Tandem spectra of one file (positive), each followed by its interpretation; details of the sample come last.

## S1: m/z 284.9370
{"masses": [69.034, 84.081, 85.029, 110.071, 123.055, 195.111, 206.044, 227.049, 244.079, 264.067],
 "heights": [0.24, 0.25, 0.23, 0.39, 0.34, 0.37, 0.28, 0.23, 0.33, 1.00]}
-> Small ions: 84.081 C5H10N+, 69.034 C4H5O+. Often a marker: 84.081 (lysine or pipecolate immonium); isomers are possible. No formula scored well. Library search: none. It comes off at 16 s.

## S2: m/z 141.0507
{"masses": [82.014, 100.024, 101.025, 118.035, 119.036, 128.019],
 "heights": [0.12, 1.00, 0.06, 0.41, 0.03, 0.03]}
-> Likely magnesium adduct ion: MgC4H9N2O2+. It comes off at 14 s.

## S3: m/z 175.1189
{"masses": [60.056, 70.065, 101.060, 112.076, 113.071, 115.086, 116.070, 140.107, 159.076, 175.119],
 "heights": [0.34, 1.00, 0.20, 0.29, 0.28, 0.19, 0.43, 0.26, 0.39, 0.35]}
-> Likely Arginine, NC(N)=NCCCC(N)C(=O)O (C6H14N4O2, [M+H]+). Likely class: Carboxylic acids and derivatives. It comes off at 16 s.
Peaks:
70.065: C4H8N+ (loss of C2H7N3O2)
113.071: C5H9N2O+ (loss of CH6N2O)
115.086: C5H11N2O+ (loss of CH4N2O)
116.070: C5H10NO2+ (piece *CCCC(N)C(=O)O)
175.119: C6H15N4O2+ precursor
Structure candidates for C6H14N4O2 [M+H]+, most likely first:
Arginine, NC(N)=NCCCC(N)C(=O)O, p=87%
other, p=13%

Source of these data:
Sample origin: Rattus norvegicus
Mass spectrometer: maXis
Preparation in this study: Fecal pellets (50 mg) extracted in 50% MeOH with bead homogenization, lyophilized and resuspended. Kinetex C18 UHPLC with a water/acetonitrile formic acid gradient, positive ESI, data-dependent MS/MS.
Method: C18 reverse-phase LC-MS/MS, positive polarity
Material: feces
Project: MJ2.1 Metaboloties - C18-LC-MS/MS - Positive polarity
